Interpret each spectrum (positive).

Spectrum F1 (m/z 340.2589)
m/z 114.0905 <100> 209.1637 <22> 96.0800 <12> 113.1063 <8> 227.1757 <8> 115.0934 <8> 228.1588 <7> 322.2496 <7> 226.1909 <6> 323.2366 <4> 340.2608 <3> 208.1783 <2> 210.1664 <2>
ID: [M+H]+ of C18H33N3O3, probably O=C1CCCCCNC(=O)CCCCCNC(=O)CCCCCN1. It comes off at 3.8 min.
Structure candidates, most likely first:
0.70 O=C1CCCCCNC(=O)CCCCCNC(=O)CCCCCN1 as [M+H]+
0.05 6-[6-(6-aminohexanoylamino)hexanoylamino]hexanoic acid, NCCCCCC(=O)NCCCCCC(=O)NCCCCCC(=O)O as [M+H-H2O]+
0.25 something else
Peak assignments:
340.2608 precursor
322.2496 C18H32N3O2+ (loss of H2O)
228.1588 C12H22NO3+ (loss of C6H12N2)
227.1757 C12H23N2O2+ (loss of C6H11NO)
226.1909 C12H24N3O+ (loss of C6H10O2)
209.1637 C12H21N2O+ (loss of C6H13NO2)
114.0905 C6H12NO+
113.1063 C6H13N2+
96.0800 C6H10N+

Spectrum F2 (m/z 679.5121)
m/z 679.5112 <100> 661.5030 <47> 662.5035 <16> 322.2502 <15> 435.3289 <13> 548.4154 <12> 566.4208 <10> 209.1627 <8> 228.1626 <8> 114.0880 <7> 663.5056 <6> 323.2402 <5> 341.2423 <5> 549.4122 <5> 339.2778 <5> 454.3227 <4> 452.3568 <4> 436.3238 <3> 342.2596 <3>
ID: Tentative composition C36H67N6O6+. It comes off at 3.9 min.

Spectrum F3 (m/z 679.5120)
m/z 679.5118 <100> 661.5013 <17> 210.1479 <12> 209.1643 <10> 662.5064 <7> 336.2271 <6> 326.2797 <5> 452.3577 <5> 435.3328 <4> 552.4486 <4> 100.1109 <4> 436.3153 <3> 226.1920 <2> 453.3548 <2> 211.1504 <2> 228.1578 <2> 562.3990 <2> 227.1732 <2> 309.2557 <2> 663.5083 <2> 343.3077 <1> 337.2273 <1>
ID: [M+H]+ of C36H66N6O6; best candidate, uncertain: O=C1CCCCC(=O)NCCCCCCNC(=O)CCCCC(=O)NCCCCCCNC(=O)CCCCC(=O)NCCCCCCN1. It comes off at 4.0 min.
Structure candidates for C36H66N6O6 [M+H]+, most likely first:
0.60 O=C1CCCCC(=O)NCCCCCCNC(=O)CCCCC(=O)NCCCCCCNC(=O)CCCCC(=O)NCCCCCCN1
0.40 something else
Peak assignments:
679.5118 precursor
661.5013 C36H65N6O5+ (loss of H2O)
552.4486 C30H58N5O4+ (loss of C6H9NO2)
453.3548 C23H45N6O3+
452.3577 C24H46N5O3+
435.3328 C24H43N4O3+
337.2273 C22H29N2O+
336.2271 C18H30N3O3+
326.2797 C18H36N3O2+
210.1479 C12H20NO2+
209.1643 C12H21N2O+

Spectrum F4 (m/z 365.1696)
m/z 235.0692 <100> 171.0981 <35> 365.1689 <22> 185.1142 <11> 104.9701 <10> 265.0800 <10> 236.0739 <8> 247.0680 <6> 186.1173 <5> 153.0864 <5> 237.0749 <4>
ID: C14H31NaO7P+; most likely C14H31O7P as [M+Na]+. No structure assigned. It comes off at 4.3 min.

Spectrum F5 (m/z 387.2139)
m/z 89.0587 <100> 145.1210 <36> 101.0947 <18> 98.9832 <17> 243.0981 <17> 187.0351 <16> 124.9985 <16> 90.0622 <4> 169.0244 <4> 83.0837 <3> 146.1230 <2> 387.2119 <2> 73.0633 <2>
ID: [M+H]+ of C16H35O8P; best candidate, uncertain: bis[2-(2-butoxyethoxy)ethyl] hydrogen phosphate, CCCCOCCOCCOP(=O)(O)OCCOCCOCCCC. Likely class: Organic phosphoric acids and derivatives. This ion alone may not settle the call. It comes off at 4.4 min.
Peak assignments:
387.2119 precursor
243.0981 C8H20O6P+ (loss of C8H16O2)
98.9832 H4O4P+
89.0587 C4H9O2+

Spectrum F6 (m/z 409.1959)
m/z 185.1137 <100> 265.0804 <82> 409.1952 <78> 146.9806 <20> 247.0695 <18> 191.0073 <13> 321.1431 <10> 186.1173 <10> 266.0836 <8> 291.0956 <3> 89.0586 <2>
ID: [M+Na]+ of C16H35O8P; best candidate, uncertain: bis[2-(2-butoxyethoxy)ethyl] hydrogen phosphate, CCCCOCCOCCOP(=O)(O)OCCOCCOCCCC. Likely class: Organic phosphoric acids and derivatives. It comes off at 4.4 min.
Structure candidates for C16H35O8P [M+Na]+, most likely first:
0.69 bis[2-(2-butoxyethoxy)ethyl] hydrogen phosphate, CCCCOCCOCCOP(=O)(O)OCCOCCOCCCC
0.31 something else
Peak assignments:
409.1952 precursor
321.1431 C12H27NaO6P+ (loss of C4H8O2)
265.0804 C8H19NaO6P+ (loss of C8H16O2)
247.0695 C8H17NaO5P+ (loss of C8H18O3)
191.0073 C4H9NaO5P+
185.1137 C8H18NaO3+

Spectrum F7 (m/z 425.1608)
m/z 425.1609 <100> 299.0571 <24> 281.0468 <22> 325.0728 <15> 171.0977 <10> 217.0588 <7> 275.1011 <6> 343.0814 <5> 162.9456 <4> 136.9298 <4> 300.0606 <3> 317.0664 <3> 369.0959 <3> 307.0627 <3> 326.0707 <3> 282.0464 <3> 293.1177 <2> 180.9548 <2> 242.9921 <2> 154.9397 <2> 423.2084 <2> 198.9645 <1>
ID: Reads as metal adduct ion. It comes off at 4.5 min.

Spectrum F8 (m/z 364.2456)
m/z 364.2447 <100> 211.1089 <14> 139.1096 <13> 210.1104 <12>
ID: Tentative composition C19H35NNaO4+. It comes off at 5.8 min.
Peak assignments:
364.2447 precursor
210.1104 C9H17NNaO3+ (loss of C10H18O)
139.1096 C7H16NaO+

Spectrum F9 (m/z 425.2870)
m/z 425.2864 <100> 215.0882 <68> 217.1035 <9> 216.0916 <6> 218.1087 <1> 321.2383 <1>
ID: C22H42NaO6+; most likely C22H42O6 as [M+Na]+. No structure assigned. It comes off at 5.8 min.
Peak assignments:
425.2864 precursor
217.1035 C8H18NaO5+
215.0882 C8H16NaO5+

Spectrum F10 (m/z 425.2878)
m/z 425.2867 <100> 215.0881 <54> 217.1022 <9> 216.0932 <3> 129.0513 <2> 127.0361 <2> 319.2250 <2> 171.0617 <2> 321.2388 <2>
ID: C22H42NaO6+; most likely C22H42O6 as [M+Na]+. No structure assigned. It comes off at 5.9 min.
Peak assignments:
425.2867 precursor
215.0881 C8H16NaO5+
129.0513 C4H10NaO3+

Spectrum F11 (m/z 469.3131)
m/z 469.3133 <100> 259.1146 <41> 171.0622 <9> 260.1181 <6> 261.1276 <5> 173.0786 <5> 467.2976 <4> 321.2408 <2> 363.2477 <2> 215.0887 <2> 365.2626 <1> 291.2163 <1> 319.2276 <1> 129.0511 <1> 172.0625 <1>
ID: Tentative formulas, best first: C24H46NaO7+ (score 0.20, explains 62%). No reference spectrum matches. It comes off at 5.9 min.

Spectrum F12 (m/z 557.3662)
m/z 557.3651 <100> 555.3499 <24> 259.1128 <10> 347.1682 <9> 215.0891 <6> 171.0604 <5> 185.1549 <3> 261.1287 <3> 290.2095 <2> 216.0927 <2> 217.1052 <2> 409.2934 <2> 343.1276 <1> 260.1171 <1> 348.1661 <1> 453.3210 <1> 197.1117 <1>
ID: Tentative composition C28H54NaO9+. It comes off at 5.9 min.

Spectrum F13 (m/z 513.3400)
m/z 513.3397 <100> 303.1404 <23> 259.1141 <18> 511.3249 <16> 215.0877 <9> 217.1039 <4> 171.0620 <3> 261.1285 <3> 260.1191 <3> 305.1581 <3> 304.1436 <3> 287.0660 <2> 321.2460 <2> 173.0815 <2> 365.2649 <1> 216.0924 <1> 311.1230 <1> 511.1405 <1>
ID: Tentative composition C26H50NaO8+. It comes off at 5.9 min.
Peak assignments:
513.3397 precursor
365.2649 C20H38NaO4+ (loss of C6H12O4)
305.1581 C14H25O7+
303.1404 C12H24NaO7+
259.1141 C10H20NaO6+
217.1039 C8H18NaO5+
173.0815 C8H13O4+
171.0620 C6H12NaO4+

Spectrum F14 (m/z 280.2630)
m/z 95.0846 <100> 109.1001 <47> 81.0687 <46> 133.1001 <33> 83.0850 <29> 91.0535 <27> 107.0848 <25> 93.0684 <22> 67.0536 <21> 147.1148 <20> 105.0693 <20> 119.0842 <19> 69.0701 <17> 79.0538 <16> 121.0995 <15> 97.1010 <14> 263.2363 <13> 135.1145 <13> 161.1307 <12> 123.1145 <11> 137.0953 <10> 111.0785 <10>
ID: Neutral losses: NH3 to 263.2363. Fragments with one fitting formula: 107.0848 C8H11+, 97.1010 C7H13+, 83.0850 C6H11+, 79.0538 C6H7+, 69.0701 C5H9+, 67.0536 C5H7+. No confident formula. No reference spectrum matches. It comes off at 6.2 min.

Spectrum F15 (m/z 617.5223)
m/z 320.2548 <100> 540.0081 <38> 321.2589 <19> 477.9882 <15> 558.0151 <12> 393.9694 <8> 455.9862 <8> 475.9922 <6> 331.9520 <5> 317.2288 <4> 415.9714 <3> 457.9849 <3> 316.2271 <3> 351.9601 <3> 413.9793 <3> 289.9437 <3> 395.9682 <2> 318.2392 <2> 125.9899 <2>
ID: Tentative composition C36H70N2NaO4+. A better scan would help confirm this. It comes off at 6.2 min.
Peak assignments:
320.2548 C18H35NNaO2+

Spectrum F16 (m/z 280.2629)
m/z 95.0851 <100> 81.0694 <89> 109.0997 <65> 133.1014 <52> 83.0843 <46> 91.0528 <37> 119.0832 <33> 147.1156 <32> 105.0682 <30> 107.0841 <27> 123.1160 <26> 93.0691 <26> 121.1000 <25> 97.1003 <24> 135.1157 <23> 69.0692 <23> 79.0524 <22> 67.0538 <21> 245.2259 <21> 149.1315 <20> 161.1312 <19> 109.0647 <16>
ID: Ion formula C18H34NO+; adduct and structure open. Likely class: Fatty Acyls. It comes off at 6.3 min.
Peak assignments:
245.2259 C18H29+ (loss of H2O + NH3)
149.1315 C11H17+ (loss of C7H17NO)
135.1157 C10H15+ (loss of C8H19NO)
133.1014 C10H13+ (loss of C8H21NO)
123.1160 C9H15+ (loss of C9H19NO)
121.1000 C9H13+ (loss of C9H21NO)
109.0647 C7H9O+ (loss of C11H25N)
97.1003 C7H13+ (loss of C11H21NO)
95.0851 C7H11+ (loss of C11H23NO)
93.0691 C7H9+ (loss of C11H25NO)
81.0694 C6H9+ (loss of C12H25NO)
69.0692 C5H9+
67.0538 C5H7+

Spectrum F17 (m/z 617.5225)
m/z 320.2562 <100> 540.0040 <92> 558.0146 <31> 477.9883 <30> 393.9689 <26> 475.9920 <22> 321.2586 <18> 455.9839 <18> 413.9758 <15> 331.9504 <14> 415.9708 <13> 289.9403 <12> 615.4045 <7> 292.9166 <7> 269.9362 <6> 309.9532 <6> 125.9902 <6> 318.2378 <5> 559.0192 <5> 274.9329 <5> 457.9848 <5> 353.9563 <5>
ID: Tentative composition C36H70N2NaO4+. Much of the strong signal is not assigned to this ion. It comes off at 6.3 min.

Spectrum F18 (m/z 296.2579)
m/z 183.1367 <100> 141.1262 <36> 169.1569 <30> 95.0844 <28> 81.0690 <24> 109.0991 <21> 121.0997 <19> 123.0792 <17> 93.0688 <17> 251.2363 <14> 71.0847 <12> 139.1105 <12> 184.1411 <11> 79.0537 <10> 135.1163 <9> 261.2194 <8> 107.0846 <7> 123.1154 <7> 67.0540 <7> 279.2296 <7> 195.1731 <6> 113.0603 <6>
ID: Ion formula C18H34NO2+; adduct and structure open. A better scan would help confirm this. It comes off at 6.5 min.

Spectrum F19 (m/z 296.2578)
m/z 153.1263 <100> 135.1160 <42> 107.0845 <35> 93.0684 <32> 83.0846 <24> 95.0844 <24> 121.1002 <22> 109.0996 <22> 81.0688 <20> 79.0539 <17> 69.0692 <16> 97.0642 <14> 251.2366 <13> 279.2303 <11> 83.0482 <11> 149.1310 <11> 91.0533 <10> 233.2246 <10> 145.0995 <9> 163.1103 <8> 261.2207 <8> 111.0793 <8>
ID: Ion formula C18H34NO2+; adduct and structure open. A better scan would help confirm this. It comes off at 6.5 min.
Peak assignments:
261.2207 C18H29O+ (loss of H2O + NH3)
251.2366 C17H31O+ (loss of CH3NO)
153.1263 C10H17O+ (loss of C8H17NO)
135.1160 C10H15+ (loss of C8H19NO2)
121.1002 C9H13+ (loss of C9H21NO2)
111.0793 C7H11O+ (loss of C11H23NO)
107.0845 C8H11+ (loss of C10H23NO2)
97.0642 C6H9O+ (loss of C12H25NO)
95.0844 C7H11+
91.0533 C7H7+
83.0846 C6H11+
83.0482 C5H7O+
79.0539 C6H7+
69.0692 C5H9+

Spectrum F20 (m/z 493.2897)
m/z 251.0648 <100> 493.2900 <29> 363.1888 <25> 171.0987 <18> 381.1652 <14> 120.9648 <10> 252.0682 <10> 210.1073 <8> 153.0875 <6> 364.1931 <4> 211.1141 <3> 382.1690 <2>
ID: C22H47NaO8P+; most likely C22H47O8P as [M+Na]+. No structure assigned. It comes off at 7.0 min.
Peak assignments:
493.2900 precursor
381.1652 C14H31NaO8P+ (loss of C8H16)
251.0648 C7H17NaO6P+
171.0987 C7H16NaO3+
153.0875 C7H14NaO2+

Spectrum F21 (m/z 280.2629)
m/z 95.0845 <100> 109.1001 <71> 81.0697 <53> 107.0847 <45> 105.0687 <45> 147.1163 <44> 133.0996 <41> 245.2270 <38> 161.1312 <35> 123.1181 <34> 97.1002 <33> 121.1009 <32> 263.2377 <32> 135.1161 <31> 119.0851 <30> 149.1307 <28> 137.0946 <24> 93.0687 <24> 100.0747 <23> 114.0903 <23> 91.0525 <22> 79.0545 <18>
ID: Probably FA 18:2 amide, C18H33NO, as [M+H]+. A better scan would help confirm this. It comes off at 7.4 min.
Peak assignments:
245.2270 C18H29+ (loss of H2O + NH3)
147.1163 C11H15+ (loss of C7H19NO)
135.1161 C10H15+ (loss of C8H19NO)
121.1009 C9H13+ (loss of C9H21NO)
119.0851 C9H11+ (loss of C9H23NO)
114.0903 C6H12NO+ (loss of C12H22)
109.1001 C8H13+ (loss of C10H21NO)
107.0847 C8H11+ (loss of C10H23NO)
100.0747 C5H10NO+ (loss of C13H24)
97.1002 C7H13+ (loss of C11H21NO)
95.0845 C7H11+ (loss of C11H23NO)
81.0697 C6H9+ (loss of C12H25NO)
79.0545 C6H7+

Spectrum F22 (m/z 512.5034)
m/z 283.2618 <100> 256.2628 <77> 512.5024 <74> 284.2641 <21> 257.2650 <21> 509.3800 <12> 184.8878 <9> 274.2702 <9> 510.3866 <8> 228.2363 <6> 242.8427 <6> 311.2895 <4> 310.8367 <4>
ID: Ion formula C32H66NO3+; adduct and structure open. A better scan would help confirm this. It comes off at 9.0 min.
Peak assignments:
512.5024 precursor
283.2618 C18H35O2+
256.2628 C16H34NO+

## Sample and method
Source given for the study: Marine Sediment
Mass spectrometer: impact
Sample: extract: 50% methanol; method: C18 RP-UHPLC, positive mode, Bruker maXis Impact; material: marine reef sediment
Dataset: SEED Sediment Samples Dec 2018
Tags: Marine Sediment, Reef, Soil
Accession: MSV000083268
